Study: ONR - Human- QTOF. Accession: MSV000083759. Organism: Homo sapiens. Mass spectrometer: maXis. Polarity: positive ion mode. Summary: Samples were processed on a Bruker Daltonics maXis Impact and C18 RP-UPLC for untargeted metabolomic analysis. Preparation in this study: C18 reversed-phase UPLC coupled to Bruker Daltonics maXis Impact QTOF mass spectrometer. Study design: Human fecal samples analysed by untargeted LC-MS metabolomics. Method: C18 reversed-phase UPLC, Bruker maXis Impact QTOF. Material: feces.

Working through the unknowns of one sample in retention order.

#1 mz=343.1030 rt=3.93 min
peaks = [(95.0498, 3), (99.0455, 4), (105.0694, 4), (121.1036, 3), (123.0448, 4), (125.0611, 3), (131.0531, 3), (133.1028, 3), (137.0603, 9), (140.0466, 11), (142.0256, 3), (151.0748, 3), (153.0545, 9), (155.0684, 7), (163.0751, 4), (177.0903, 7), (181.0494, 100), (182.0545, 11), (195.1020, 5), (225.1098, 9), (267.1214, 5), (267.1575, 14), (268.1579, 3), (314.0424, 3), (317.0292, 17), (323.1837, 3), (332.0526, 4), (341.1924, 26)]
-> Tentatively COc1cc(C(=O)OCC2OC(O)C(O)C(O)C2O)cc(OC)c1O or a related isomer (C15H20O10, [M+H-H2O]+). Estimated probability 0.50.
Peaks:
- 137.0603 C8H9O2+
- 140.0466 C7H8O3+•
- 153.0545 C8H9O3+
- 163.0751 C10H11O2+
- 181.0494 C9H9O4+
- 195.1020 C11H15O3+
Ranked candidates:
- COc1cc(C(=O)OCC2OC(O)C(O)C(O)C2O)cc(OC)c1O as [M+H-H2O]+ (43%)
- Benzoic acid + 1O, 2MeO, O-Hex, COc1cc(C(=O)OC2OC(CO)C(O)C(O)C2O)cc(OC)c1O as [M+H-H2O]+ (6%)
- COc1cc(C(=O)OC2C(O)OC(CO)C(O)C2O)cc(OC)c1O as [M+H-H2O]+ (5%)
- COc1cc(C(=O)OC2C(O)C(O)OC(CO)C2O)cc(OC)c1O as [M+H-H2O]+ (in silico) (5%)
- COc1cc2cc(OC)c1OC1OC(COC2=O)C(O)C(O)C1O as [M+H]+ (3%)
- other (38%)

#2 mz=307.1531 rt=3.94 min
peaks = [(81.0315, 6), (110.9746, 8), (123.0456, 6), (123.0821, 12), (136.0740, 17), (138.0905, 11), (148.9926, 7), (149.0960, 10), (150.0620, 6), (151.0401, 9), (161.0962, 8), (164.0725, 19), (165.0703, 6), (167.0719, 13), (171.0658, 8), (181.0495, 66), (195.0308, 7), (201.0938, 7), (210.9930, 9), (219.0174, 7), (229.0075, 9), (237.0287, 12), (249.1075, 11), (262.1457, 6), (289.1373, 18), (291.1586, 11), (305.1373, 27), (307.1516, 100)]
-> Tentative composition C15H24NaO5+. This scan alone may not settle the call.

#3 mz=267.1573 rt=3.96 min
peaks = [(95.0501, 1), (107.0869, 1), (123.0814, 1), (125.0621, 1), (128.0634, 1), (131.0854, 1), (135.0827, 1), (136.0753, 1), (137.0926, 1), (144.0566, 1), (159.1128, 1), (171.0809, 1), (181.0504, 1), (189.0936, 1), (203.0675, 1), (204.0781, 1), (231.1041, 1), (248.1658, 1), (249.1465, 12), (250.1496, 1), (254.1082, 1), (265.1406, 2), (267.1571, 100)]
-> Tentative composition C13H24NaO4+. This scan alone may not settle the call. Estimated probability 0.81.
Peaks:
- 95.0501 C6H7O+
- 123.0814 C8H11O+
- 131.0854 C10H11+
- 249.1465 C13H22NaO3+ (loss of H2O)
- 267.1571 C13H24NaO4+ (precursor)

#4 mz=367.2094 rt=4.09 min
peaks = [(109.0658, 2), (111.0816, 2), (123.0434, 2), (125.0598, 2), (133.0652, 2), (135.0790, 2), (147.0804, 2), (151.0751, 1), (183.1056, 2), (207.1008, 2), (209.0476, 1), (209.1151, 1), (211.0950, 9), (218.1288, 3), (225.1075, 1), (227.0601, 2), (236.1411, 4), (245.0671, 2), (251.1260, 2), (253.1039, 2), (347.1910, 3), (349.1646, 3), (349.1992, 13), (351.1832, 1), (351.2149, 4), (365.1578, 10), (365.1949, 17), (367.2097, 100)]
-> Tentative composition C18H32NaO6+.

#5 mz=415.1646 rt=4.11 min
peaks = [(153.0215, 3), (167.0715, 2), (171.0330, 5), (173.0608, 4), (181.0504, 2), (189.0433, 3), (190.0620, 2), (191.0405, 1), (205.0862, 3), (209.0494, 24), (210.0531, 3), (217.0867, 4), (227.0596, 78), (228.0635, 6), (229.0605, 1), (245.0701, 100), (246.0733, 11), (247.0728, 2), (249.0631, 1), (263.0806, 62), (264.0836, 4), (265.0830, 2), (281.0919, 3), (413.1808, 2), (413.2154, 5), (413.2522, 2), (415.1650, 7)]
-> Likely metal adduct ion. This scan alone may not settle the call. Estimated probability 0.79.

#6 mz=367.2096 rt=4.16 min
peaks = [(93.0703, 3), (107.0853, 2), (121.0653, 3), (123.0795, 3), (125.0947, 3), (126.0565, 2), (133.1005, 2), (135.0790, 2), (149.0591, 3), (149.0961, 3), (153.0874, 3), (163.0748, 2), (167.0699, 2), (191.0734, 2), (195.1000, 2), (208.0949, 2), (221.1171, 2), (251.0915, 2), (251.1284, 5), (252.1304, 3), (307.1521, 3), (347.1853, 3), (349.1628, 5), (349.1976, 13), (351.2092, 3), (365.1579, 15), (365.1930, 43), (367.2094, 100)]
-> Tentative composition C18H32NaO6+.

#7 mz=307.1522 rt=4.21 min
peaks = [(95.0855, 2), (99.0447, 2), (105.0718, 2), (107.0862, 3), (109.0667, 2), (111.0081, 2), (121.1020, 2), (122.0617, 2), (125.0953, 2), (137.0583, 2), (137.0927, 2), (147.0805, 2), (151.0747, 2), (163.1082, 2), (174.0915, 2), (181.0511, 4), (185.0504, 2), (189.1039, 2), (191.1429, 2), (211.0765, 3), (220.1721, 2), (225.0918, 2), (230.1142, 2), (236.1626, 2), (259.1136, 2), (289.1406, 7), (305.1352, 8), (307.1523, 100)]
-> Tentative composition C15H24NaO5+.

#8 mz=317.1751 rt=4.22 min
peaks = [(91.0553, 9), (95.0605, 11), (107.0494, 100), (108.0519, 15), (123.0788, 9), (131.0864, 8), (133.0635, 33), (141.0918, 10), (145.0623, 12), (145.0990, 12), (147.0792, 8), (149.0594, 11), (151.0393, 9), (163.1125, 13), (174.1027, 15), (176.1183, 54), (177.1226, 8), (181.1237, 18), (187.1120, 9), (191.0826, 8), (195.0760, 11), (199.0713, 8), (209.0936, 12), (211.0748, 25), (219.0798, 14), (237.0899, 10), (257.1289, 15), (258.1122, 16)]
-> Likely formula C19H24O4 ([M+H]+, ion C19H25O4+).

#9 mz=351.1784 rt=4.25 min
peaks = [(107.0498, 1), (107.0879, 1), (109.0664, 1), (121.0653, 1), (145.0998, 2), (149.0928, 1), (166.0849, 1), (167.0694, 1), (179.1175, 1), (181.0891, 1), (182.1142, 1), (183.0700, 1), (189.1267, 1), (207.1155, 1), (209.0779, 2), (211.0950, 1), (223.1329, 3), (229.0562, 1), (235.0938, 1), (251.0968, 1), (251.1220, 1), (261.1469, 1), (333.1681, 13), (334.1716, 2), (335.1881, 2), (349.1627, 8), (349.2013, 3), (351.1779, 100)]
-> Tentative composition C17H28NaO6+.

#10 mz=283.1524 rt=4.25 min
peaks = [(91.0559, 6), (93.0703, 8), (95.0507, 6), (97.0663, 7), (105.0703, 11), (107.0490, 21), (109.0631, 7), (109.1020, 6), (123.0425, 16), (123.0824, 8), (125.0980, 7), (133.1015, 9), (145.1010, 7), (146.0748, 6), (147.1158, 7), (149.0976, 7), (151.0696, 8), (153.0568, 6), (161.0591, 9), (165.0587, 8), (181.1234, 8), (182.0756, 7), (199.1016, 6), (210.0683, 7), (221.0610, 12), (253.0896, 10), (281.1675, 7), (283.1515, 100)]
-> Small ions: 145.1010 C11H13+, 133.1015 C10H13+, 109.1020 C8H13+, 105.0703 C8H9+, 93.0703 C7H9+. No formula scored well. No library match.

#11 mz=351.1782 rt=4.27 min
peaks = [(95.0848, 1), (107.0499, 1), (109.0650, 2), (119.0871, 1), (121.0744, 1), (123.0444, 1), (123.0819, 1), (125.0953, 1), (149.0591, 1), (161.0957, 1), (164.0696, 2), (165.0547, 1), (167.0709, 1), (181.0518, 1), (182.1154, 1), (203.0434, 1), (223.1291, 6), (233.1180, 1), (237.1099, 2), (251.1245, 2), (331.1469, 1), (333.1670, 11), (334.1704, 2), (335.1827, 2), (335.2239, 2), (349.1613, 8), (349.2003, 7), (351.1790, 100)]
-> Tentative composition C17H28NaO6+.

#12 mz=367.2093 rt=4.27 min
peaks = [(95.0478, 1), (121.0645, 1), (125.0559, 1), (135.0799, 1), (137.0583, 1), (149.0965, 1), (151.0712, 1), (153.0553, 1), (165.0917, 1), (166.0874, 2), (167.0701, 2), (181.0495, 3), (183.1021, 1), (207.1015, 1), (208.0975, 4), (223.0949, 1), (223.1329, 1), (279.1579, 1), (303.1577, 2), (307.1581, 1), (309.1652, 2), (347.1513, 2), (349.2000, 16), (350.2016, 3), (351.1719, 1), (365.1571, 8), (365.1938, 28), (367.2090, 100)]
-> Likely formula C18H32O6 ([M+Na]+, ion C18H32NaO6+).

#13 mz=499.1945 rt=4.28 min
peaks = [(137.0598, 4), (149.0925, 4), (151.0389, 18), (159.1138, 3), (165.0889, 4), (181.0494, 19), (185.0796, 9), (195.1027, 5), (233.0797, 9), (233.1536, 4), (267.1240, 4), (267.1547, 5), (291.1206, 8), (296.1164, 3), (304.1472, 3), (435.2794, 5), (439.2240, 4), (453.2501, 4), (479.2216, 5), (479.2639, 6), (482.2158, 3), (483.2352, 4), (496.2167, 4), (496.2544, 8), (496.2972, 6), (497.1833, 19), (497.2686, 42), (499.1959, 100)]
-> Ion formula C25H32NaO9+; adduct and structure open. This ion alone may not settle the call.

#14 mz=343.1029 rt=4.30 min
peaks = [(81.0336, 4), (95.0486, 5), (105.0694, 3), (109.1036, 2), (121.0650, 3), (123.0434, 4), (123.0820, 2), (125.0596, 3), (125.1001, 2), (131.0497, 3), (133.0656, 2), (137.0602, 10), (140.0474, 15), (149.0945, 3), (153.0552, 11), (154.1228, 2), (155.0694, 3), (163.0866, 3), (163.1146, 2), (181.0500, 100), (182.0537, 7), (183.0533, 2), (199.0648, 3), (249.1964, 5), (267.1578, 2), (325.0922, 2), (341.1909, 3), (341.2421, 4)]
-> Tentatively COc1cc(C(=O)OCC2OC(O)C(O)C(O)C2O)cc(OC)c1O or a related isomer (C15H20O10, [M+H-H2O]+). Estimated probability 0.50.
Peaks:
- 95.0486 C6H7O+
- 123.0434 C7H7O2+
- 137.0602 C8H9O2+
- 140.0474 C7H8O3+•
- 153.0552 C8H9O3+
- 181.0500 C9H9O4+
Ranked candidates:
- COc1cc(C(=O)OCC2OC(O)C(O)C(O)C2O)cc(OC)c1O as [M+H-H2O]+ (43%)
- Benzoic acid + 1O, 2MeO, O-Hex, COc1cc(C(=O)OC2OC(CO)C(O)C(O)C2O)cc(OC)c1O as [M+H-H2O]+ (6%)
- COc1cc(C(=O)OC2C(O)OC(CO)C(O)C2O)cc(OC)c1O as [M+H-H2O]+ (5%)
- COc1cc(C(=O)OC2C(O)C(O)OC(CO)C2O)cc(OC)c1O as [M+H-H2O]+ (in silico) (5%)
- COc1cc2cc(OC)c1OC1OC(COC2=O)C(O)C(O)C1O as [M+H]+ (3%)
- other (38%)

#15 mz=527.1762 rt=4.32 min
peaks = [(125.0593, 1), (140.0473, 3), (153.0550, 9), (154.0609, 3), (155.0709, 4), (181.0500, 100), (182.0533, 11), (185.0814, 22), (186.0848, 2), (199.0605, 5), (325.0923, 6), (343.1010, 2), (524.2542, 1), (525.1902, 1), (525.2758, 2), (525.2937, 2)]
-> Tentatively COc1cc(C(=O)OCC2OC(Oc3cc(OC)c(OC)c(OC)c3)C(O)C(O)C2O)cc(OC)c1O or a related isomer (C24H30O13, [M+H]+). Likely class: Tannins. Estimated probability 0.53.
Peaks:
- 153.0550 C8H9O3+
- 181.0500 C9H9O4+
- 185.0814 C9H13O4+
- 199.0605 C9H11O5+
- 325.0923 C15H17O8+
Ranked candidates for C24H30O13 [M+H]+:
- COc1cc(C(=O)OCC2OC(Oc3cc(OC)c(OC)c(OC)c3)C(O)C(O)C2O)cc(OC)c1O (12%)
- COc1cc(OC)c(OC2OC(COC(=O)c3cc(OC)c(O)c(OC)c3)C(O)C(O)C2O)c(OC)c1 (in silico) (4%)
- other (84%)
